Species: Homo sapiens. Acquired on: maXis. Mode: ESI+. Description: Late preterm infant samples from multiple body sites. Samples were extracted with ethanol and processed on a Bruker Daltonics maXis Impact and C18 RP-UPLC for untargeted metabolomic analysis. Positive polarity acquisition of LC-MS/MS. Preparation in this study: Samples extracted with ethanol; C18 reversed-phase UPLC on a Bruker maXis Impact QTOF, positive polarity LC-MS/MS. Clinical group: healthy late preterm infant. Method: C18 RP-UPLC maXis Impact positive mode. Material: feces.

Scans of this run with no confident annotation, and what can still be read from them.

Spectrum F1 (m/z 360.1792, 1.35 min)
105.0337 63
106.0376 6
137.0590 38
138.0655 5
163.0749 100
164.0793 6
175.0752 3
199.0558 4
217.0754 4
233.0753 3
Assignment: [M+NH4]+ of C20H22O5; best candidate, uncertain: Di(propylene glycol) dibenzoate, CC(COCC(C)OC(=O)c1ccccc1)OC(=O)c1ccccc1. Class: Benzene and substituted derivatives.
Peak formulas, by exact mass: 163.0749 = C10H11O2+ | 137.0590 = C8H9O2+ | 105.0337 = C7H5O+
Chance of each structure for C20H22O5 [M+NH4]+: Di(propylene glycol) dibenzoate, CC(COCC(C)OC(=O)c1ccccc1)OC(=O)c1ccccc1 (61%) | 2-(2-benzoyloxypropoxy)propyl benzoate, CC(COC(=O)c1ccccc1)OCC(C)OC(=O)c1ccccc1 (14%) | 2-(1-benzoyloxypropan-2-yloxy)propyl benzoate, CC(COC(=O)c1ccccc1)OC(C)COC(=O)c1ccccc1 (6%) | 3-(3-benzoyloxypropoxy)propyl benzoate, O=C(OCCCOCCCOC(=O)c1ccccc1)c1ccccc1 (4%) | other (15%)

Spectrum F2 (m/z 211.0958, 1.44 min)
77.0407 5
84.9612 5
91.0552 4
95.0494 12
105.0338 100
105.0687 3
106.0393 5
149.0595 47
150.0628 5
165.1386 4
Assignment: [M+H]+ of C11H14O4, probably 2-(2-Hydroxyethoxy)ethyl benzoate, O=C(OCCOCCO)c1ccccc1.
Peak formulas, by exact mass: 149.0595 = C9H9O2+ loss of C2H6O2 | 105.0338 = C7H5O+ benzoyl | 95.0494 = C6H7O+
Chance of each structure for C11H14O4 [M+H]+: 2-(2-Hydroxyethoxy)ethyl benzoate, O=C(OCCOCCO)c1ccccc1 (74%) | other (26%)

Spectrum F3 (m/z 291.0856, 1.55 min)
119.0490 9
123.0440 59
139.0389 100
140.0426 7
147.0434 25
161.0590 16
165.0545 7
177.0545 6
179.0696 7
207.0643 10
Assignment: [M+H]+ of C15H14O6, probably epicatechin, Oc1cc(O)c2c(c1)OC(c1ccc(O)c(O)c1)C(O)C2.
Peak formulas, by exact mass: 207.0643 = C11H11O4+ loss of C4H4O2 | 179.0696 = C10H11O3+ | 177.0545 = C10H9O3+ | 165.0545 = C9H9O3+ | 161.0590 = C10H9O2+ | 147.0434 = C9H7O2+ | 139.0389 = C7H7O3+ | 123.0440 = C7H7O2+ | 119.0490 = C8H7O+
Chance of each structure for C15H14O6 [M+H]+: epicatechin, Oc1cc(O)c2c(c1)OC(c1ccc(O)c(O)c1)C(O)C2 (82%) | other (18%)

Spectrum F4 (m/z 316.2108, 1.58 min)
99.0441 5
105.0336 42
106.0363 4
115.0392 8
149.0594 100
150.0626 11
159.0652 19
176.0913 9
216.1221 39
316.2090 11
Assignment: [M+H]+ of C16H29NO5; a weak lead is COC(=O)CCC(=O)OCCN1C(C)(C)CC(O)CC1(C)C or something close to it.
Peak formulas, by exact mass: 316.2090 = C16H30NO5+ (precursor) | 216.1221 = C10H18NO4+ | 176.0913 = C7H14NO4+ | 159.0652 = C7H11O4+ | 149.0594 = C9H9O2+ | 115.0392 = C5H7O3+ | 105.0336 = C7H5O+ | 99.0441 = C5H7O2+
Chance of each structure for C16H29NO5 [M+H]+: COC(=O)CCC(=O)OCCN1C(C)(C)CC(O)CC1(C)C (41%) | C=C(CC(=O)OC)OOCCN1C(C)(C)CC(O)CC1(C)C (7%) | COC(=O)CCC(=O)OCCN1C(C)(C)CCC(O)C1(C)C (5%) | other (47%)

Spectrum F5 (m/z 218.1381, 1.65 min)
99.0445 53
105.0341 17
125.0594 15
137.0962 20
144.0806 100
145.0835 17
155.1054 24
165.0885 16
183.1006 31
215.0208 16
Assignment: C10H20NO4+; most likely C10H16O4 as [M+NH4]+. No structure assigned.
Peak formulas, by exact mass: 183.1006 = C10H15O3+ loss of H2O + NH3 | 155.1054 = C9H15O2+ loss of CH5NO2 | 137.0962 = C9H13O+ loss of CH7NO3 | 125.0594 = C7H9O2+ loss of C3H11NO2 | 105.0341 = C7H5O+ | 99.0445 = C5H7O2+
Chance of each structure for C10H16O4 [M+NH4]+: 6,9-dioxo-decanoic acid, CC(=O)CCC(=O)CCCCC(=O)O (32%) | 4-acetyl-4-hydroxyoctane-2,7-dione, CC(=O)CCC(O)(CC(C)=O)C(C)=O (3%) | other (65%)

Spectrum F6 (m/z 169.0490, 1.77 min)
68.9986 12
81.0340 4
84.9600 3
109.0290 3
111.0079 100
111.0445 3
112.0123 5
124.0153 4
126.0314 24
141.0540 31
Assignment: [M+H]+ of C8H8O4; best candidate, uncertain: 2,6-Dimethoxyquinone, COC1=CC(=O)C=C(OC)C1=O. Class: Organooxygen compounds.
Peak formulas, by exact mass: 141.0540 = C7H9O3+ loss of CO | 111.0079 = C5H3O3+ loss of C3H6O | 68.9986 = C3HO2+
Chance of each structure for C8H8O4 [M+H]+: 2,6-Dimethoxyquinone, COC1=CC(=O)C=C(OC)C1=O (60%) | 2,5-Dimethoxy-1,4-benzoquinone, COC1=CC(=O)C(OC)=CC1=O (14%) | 4,5-dimethoxycyclohexa-3,5-diene-1,2-dione, COC1=CC(=O)C(=O)C=C1OC (5%) | 3,5-dimethoxycyclohexa-3,5-diene-1,2-dione, COC1=CC(=O)C(=O)C(OC)=C1 (4%) | other (17%)

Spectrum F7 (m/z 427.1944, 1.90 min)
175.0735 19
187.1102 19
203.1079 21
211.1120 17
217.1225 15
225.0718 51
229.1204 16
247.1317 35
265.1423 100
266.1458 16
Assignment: C21H31O9+; most likely C21H30O9 as [M+H]+. No structure assigned.
Peak formulas, by exact mass: 265.1423 = C15H21O4+ | 247.1317 = C15H19O3+ | 229.1204 = C15H17O2+ | 217.1225 = C14H17O2+ | 211.1120 = C15H15O+ | 203.1079 = C13H15O2+ | 187.1102 = C13H15O+ | 175.0735 = C11H11O2+

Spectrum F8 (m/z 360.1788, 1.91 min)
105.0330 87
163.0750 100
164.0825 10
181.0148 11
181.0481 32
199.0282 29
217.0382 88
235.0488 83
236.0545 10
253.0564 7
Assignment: Best ion formula, uncertain: C20H26NO5+. Class: Benzene and substituted derivatives.
Peak formulas, by exact mass: 181.0481 = C9H9O4+ | 181.0148 = C8H5O5+ | 163.0750 = C10H11O2+ | 105.0330 = C7H5O+

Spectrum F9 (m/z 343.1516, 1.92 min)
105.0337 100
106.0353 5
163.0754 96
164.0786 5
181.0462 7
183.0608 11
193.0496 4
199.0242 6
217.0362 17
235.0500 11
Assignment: [M+H]+ of C20H22O5; best candidate, uncertain: Di(propylene glycol) dibenzoate, CC(COCC(C)OC(=O)c1ccccc1)OC(=O)c1ccccc1. Class: Benzene and substituted derivatives. This scan alone may not settle the call.
Peak formulas, by exact mass: 193.0496 = C10H9O4+ | 163.0754 = C10H11O2+ | 105.0337 = C7H5O+
Chance of each structure for C20H22O5 [M+H]+: Di(propylene glycol) dibenzoate, CC(COCC(C)OC(=O)c1ccccc1)OC(=O)c1ccccc1 (53%) | 2-(2-benzoyloxypropoxy)propyl benzoate, CC(COC(=O)c1ccccc1)OCC(C)OC(=O)c1ccccc1 (12%) | 3-(3-benzoyloxypropoxy)propyl benzoate, O=C(OCCCOCCCOC(=O)c1ccccc1)c1ccccc1 (9%) | 2-(1-benzoyloxypropan-2-yloxy)propyl benzoate, CC(COC(=O)c1ccccc1)OC(C)COC(=O)c1ccccc1 (5%) | other (21%)

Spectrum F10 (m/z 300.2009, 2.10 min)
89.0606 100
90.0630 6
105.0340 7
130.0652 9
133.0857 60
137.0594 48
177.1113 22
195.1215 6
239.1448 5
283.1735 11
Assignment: [M+NH4]+ of C12H26O7, probably Hexaethylene glycol, OCCOCCOCCOCCOCCOCCO.
Peak formulas, by exact mass: 283.1735 = C12H27O7+ loss of NH3 | 195.1215 = C8H19O5+ | 137.0594 = C8H9O2+ | 133.0857 = C6H13O3+ | 105.0340 = C7H5O+ | 89.0606 = C4H9O2+
Chance of each structure for C12H26O7 [M+NH4]+: Hexaethylene glycol, OCCOCCOCCOCCOCCOCCO (79%) | other (21%)

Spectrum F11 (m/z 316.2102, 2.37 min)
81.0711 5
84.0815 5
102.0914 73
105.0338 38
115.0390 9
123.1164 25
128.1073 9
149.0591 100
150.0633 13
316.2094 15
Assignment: C16H30NO5+; most likely C16H29NO5 as [M+H]+. No structure assigned. Class: Fatty Acyls.
Peak formulas, by exact mass: 316.2094 = C16H30NO5+ (precursor) | 149.0591 = C9H9O2+ | 128.1073 = C7H14NO+ | 123.1164 = C9H15+ | 115.0390 = C5H7O3+ | 105.0338 = C7H5O+ | 102.0914 = C5H12NO+ | 84.0815 = C5H10N+ | 81.0711 = C6H9+
Chance of each structure for C16H29NO5 [M+H]+: COC(=O)CCC(=O)OCCN1C(C)(C)CC(O)CC1(C)C (21%) | COC(=O)CCC(=O)OC1CC(C)(C)N(CCO)C(C)(C)C1 (in silico) (6%) | other (73%)

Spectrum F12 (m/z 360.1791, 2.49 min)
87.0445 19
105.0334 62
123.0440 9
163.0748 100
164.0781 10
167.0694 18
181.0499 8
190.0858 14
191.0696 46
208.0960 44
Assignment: Best ion formula, uncertain: C20H26NO5+.
Peak formulas, by exact mass: 208.0960 = C11H14NO3+ | 191.0696 = C11H11O3+ | 190.0858 = C11H12NO2+ | 181.0499 = C9H9O4+ | 167.0694 = C9H11O3+ | 163.0748 = C10H11O2+ | 123.0440 = C7H7O2+ | 105.0334 = C7H5O+ | 87.0445 = C4H7O2+
Chance of each structure for C20H22O5 [M+NH4]+: Di(propylene glycol) dibenzoate, CC(COCC(C)OC(=O)c1ccccc1)OC(=O)c1ccccc1 (30%) | 2-(2-benzoyloxypropoxy)propyl benzoate, CC(COC(=O)c1ccccc1)OCC(C)OC(=O)c1ccccc1 (6%) | 3-(3-benzoyloxypropoxy)propyl benzoate, O=C(OCCCOCCCOC(=O)c1ccccc1)c1ccccc1 (5%) | other (59%)

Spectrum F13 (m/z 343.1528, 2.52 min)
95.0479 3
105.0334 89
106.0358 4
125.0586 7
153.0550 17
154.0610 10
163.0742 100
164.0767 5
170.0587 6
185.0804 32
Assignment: [M+H]+ of C20H22O5; best candidate, uncertain: Di(propylene glycol) dibenzoate, CC(COCC(C)OC(=O)c1ccccc1)OC(=O)c1ccccc1.
Peak formulas, by exact mass: 185.0804 = C9H13O4+ | 163.0742 = C10H11O2+ | 153.0550 = C8H9O3+ | 125.0586 = C7H9O2+ | 105.0334 = C7H5O+
Chance of each structure for C20H22O5 [M+H]+: Di(propylene glycol) dibenzoate, CC(COCC(C)OC(=O)c1ccccc1)OC(=O)c1ccccc1 (58%) | 2-(2-benzoyloxypropoxy)propyl benzoate, CC(COC(=O)c1ccccc1)OCC(C)OC(=O)c1ccccc1 (11%) | 3-(3-benzoyloxypropoxy)propyl benzoate, O=C(OCCCOCCCOC(=O)c1ccccc1)c1ccccc1 (10%) | 2-(1-benzoyloxypropan-2-yloxy)propyl benzoate, CC(COC(=O)c1ccccc1)OC(C)COC(=O)c1ccccc1 (9%) | other (12%)

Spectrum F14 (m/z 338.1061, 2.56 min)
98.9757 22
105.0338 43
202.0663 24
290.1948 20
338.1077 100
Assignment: Best ion formula, uncertain: C18H18NaO5+. The selected precursor is its M+1 isotope peak.

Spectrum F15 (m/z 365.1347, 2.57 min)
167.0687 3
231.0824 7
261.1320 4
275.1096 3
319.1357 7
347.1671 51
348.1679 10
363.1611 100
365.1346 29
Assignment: Ion formula C20H22NaO5+; adduct and structure open. Another ion of the same compound would help confirm this. Much of the strong signal is not assigned to this ion.

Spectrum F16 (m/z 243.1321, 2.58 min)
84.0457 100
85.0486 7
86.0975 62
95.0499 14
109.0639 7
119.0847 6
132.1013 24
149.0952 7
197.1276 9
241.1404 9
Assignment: C11H19N2O4+; most likely C11H18N2O4 as [M+H]+. No structure assigned. Class: Carboxylic acids and derivatives.
Peak formulas, by exact mass: 197.1276 = C10H17N2O2+ loss of CH2O2 | 149.0952 = C10H13O+ loss of CH6N2O3 | 132.1013 = C6H14NO2+ | 119.0847 = C9H11+ | 109.0639 = C7H9O+ | 95.0499 = C6H7O+ | 86.0975 = C5H12N+ | 84.0457 = C4H6NO+
Chance of each structure for C11H18N2O4 [M+H]+: Pyroglutamylleucine, CC(C)CC(NC(=O)C1CCC(=O)N1)C(=O)O (26%) | other (74%)

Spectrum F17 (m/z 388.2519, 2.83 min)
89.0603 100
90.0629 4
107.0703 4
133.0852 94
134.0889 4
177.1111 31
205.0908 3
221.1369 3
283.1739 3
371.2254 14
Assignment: [M+NH4]+ of C16H34O9; best candidate, uncertain: Octaethylene glycol, OCCOCCOCCOCCOCCOCCOCCOCCO. This scan alone may not settle the call.
Peak formulas, by exact mass: 371.2254 = C16H35O9+ loss of NH3 | 177.1111 = C8H17O4+ | 133.0852 = C6H13O3+ | 89.0603 = C4H9O2+
Chance of each structure for C16H34O9 [M+NH4]+: Octaethylene glycol, OCCOCCOCCOCCOCCOCCOCCOCCO (68%) | other (32%)

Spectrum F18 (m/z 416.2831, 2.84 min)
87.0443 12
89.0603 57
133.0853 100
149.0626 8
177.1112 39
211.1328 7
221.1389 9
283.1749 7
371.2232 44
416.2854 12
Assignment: C18H42NO9+; most likely C18H38O9 as [M+NH4]+. No structure assigned. Class: Organooxygen compounds.
Peak formulas, by exact mass: 416.2854 = C18H42NO9+ (precursor) | 371.2232 = C16H35O9+ loss of C2H7N | 283.1749 = C12H27O7+ | 221.1389 = C10H21O5+ | 211.1328 = C12H19O3+ | 177.1112 = C8H17O4+ | 133.0853 = C6H13O3+ | 89.0603 = C4H9O2+ | 87.0443 = C4H7O2+
Chance of each structure for C18H38O9 [M+NH4]+: 3,6,9,12,15,18,21,24-octaoxahexacosan-1-ol, CCOCCOCCOCCOCCOCCOCCOCCOCCO (41%) | other (59%)

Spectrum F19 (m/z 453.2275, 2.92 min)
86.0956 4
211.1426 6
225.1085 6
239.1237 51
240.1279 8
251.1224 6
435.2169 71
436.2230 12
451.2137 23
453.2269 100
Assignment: C19H34N4NaO7+; most likely C19H34N4O7 as [M+Na]+. No structure assigned. Another ion of the same compound would help confirm this.
Peak formulas, by exact mass: 453.2269 = C19H34N4NaO7+ (precursor) | 435.2169 = C19H32N4NaO6+ loss of H2O | 86.0956 = C5H12N+

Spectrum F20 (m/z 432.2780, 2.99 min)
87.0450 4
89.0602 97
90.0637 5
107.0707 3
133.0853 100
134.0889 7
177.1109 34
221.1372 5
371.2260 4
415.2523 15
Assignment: [M+NH4]+ of C18H38O10, probably Nonaethylene glycol, OCCOCCOCCOCCOCCOCCOCCOCCOCCO. Class: Organooxygen compounds.
Peak formulas, by exact mass: 415.2523 = C18H39O10+ loss of NH3 | 371.2260 = C16H35O9+ loss of C2H7NO | 221.1372 = C10H21O5+ | 177.1109 = C8H17O4+ | 133.0853 = C6H13O3+ | 89.0602 = C4H9O2+
Chance of each structure for C18H38O10 [M+NH4]+: Nonaethylene glycol, OCCOCCOCCOCCOCCOCCOCCOCCOCCO (79%) | other (21%)

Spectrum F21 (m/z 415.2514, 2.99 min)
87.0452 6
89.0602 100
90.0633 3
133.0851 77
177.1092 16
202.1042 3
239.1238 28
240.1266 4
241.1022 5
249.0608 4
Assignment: [M+H]+ of C18H38O10, probably Nonaethylene glycol, OCCOCCOCCOCCOCCOCCOCCOCCOCCO. Class: Organooxygen compounds.
Peak formulas, by exact mass: 133.0851 = C6H13O3+ | 89.0602 = C4H9O2+ | 87.0452 = C4H7O2+
Chance of each structure for C18H38O10 [M+H]+: Nonaethylene glycol, OCCOCCOCCOCCOCCOCCOCCOCCOCCO (82%) | other (18%)

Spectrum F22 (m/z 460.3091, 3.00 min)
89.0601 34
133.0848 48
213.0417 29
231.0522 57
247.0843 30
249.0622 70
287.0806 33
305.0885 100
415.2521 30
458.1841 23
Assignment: Best ion formula, uncertain: C20H46NO10+. This scan alone may not settle the call.

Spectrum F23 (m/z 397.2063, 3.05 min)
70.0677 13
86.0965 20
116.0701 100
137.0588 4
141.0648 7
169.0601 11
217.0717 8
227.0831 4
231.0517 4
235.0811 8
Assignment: Best ion formula, uncertain: C18H29N4O6+. This scan alone may not settle the call.
Peak formulas, by exact mass: 235.0811 = C10H11N4O3+ | 169.0601 = C7H9N2O3+ | 141.0648 = C6H9N2O2+ | 116.0701 = C5H10NO2+ | 86.0965 = C5H12N+
Chance of each structure for C18H28N4O6 [M+H]+: CC(C)CC(NC(=O)CNC(=O)C1CCC(=O)N1)C(=O)N1CCCC1C(=O)O (in silico) (10%) | CCC(C)C(NC(=O)CNC(=O)C1CCC(=O)N1)C(=O)N1CCCC1C(=O)O (in silico) (4%) | other (86%)

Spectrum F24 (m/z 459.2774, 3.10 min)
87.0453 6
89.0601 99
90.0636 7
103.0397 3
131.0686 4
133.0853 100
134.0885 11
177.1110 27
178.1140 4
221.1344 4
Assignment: [M+H]+ of C20H42O11, probably decaethylene glycol, OCCOCCOCCOCCOCCOCCOCCOCCOCCOCCO. Class: Organooxygen compounds.
Peak formulas, by exact mass: 221.1344 = C17H17+ | 177.1110 = C8H17O4+ | 133.0853 = C6H13O3+ | 131.0686 = C6H11O3+ | 89.0601 = C4H9O2+ | 87.0453 = C4H7O2+
Chance of each structure for C20H42O11 [M+H]+: decaethylene glycol, OCCOCCOCCOCCOCCOCCOCCOCCOCCOCCO (88%) | other (12%)

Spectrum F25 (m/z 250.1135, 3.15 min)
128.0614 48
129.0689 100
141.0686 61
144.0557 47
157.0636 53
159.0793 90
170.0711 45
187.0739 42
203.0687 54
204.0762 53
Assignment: Best ion formula, uncertain: C14H17O4+. The selected precursor is its M+1 isotope peak.

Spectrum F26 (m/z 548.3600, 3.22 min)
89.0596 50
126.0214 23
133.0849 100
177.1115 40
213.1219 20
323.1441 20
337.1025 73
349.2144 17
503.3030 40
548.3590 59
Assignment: C24H54NO12+; most likely C24H50O12 as [M+NH4]+. No structure assigned. Class: Organooxygen compounds. This scan alone may not settle the call.
Peak formulas, by exact mass: 548.3590 = C24H54NO12+ (precursor) | 503.3030 = C22H47O12+ loss of C2H7N | 177.1115 = C8H17O4+ | 133.0849 = C6H13O3+ | 89.0596 = C4H9O2+
Chance of each structure for C24H50O12 [M+NH4]+: CCOCCOCCOCCOCCOCCOCCOCCOCCOCCOCCOCCO (in silico) (10%) | other (90%)

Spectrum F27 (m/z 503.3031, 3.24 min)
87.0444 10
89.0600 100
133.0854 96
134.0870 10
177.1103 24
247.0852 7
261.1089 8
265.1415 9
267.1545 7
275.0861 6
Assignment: [M+H]+ of C22H46O12, probably undecaethylene glycol, OCCOCCOCCOCCOCCOCCOCCOCCOCCOCCOCCO. Class: Organooxygen compounds. This scan alone may not settle the call.
Peak formulas, by exact mass: 265.1415 = C15H21O4+ | 261.1089 = C15H17O4+ | 177.1103 = C8H17O4+ | 133.0854 = C6H13O3+ | 89.0600 = C4H9O2+ | 87.0444 = C4H7O2+
Chance of each structure for C22H46O12 [M+H]+: undecaethylene glycol, OCCOCCOCCOCCOCCOCCOCCOCCOCCOCCOCCO (73%) | other (27%)

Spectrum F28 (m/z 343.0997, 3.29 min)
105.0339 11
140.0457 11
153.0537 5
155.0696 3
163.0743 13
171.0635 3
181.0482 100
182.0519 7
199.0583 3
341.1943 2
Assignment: [M+H-H2O]+ of C15H20O10; a weak lead is COc1cc(C(=O)OCC2OC(O)C(O)C(O)C2O)cc(OC)c1O or something close to it.
Peak formulas, by exact mass: 181.0482 = C9H9O4+ | 163.0743 = C10H11O2+ | 153.0537 = C8H9O3+ | 105.0339 = C7H5O+
Chance of each structure for C15H20O10 [M+H-H2O]+: COc1cc(C(=O)OCC2OC(O)C(O)C(O)C2O)cc(OC)c1O (42%) | Benzoic acid + 1O, 2MeO, O-Hex, COc1cc(C(=O)OC2OC(CO)C(O)C(O)C2O)cc(OC)c1O (8%) | COc1cc(C(=O)OC2C(O)OC(CO)C(O)C2O)cc(OC)c1O (3%) | COc1cc(C(=O)OC2C(O)C(O)OC(CO)C2O)cc(OC)c1O (in silico) (3%) | other (44%)

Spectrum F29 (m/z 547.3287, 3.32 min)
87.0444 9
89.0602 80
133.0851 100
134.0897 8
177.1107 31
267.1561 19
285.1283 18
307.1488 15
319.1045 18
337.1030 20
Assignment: [M+H]+ of C24H50O13, probably dodecaethylene glycol, OCCOCCOCCOCCOCCOCCOCCOCCOCCOCCOCCOCCO. Class: Organooxygen compounds.
Peak formulas, by exact mass: 267.1561 = C15H23O4+ | 177.1107 = C8H17O4+ | 133.0851 = C6H13O3+ | 89.0602 = C4H9O2+ | 87.0444 = C4H7O2+
Chance of each structure for C24H50O13 [M+H]+: dodecaethylene glycol, OCCOCCOCCOCCOCCOCCOCCOCCOCCOCCOCCOCCO (75%) | other (25%)

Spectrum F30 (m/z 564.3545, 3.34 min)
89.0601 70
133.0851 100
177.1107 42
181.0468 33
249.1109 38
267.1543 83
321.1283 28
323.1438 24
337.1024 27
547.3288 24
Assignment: [M+NH4]+ of C24H50O13, probably dodecaethylene glycol, OCCOCCOCCOCCOCCOCCOCCOCCOCCOCCOCCOCCO.
Peak formulas, by exact mass: 547.3288 = C24H51O13+ loss of NH3 | 249.1109 = C14H17O4+ | 177.1107 = C8H17O4+ | 133.0851 = C6H13O3+ | 89.0601 = C4H9O2+
Chance of each structure for C24H50O13 [M+NH4]+: dodecaethylene glycol, OCCOCCOCCOCCOCCOCCOCCOCCOCCOCCOCCOCCO (80%) | other (20%)
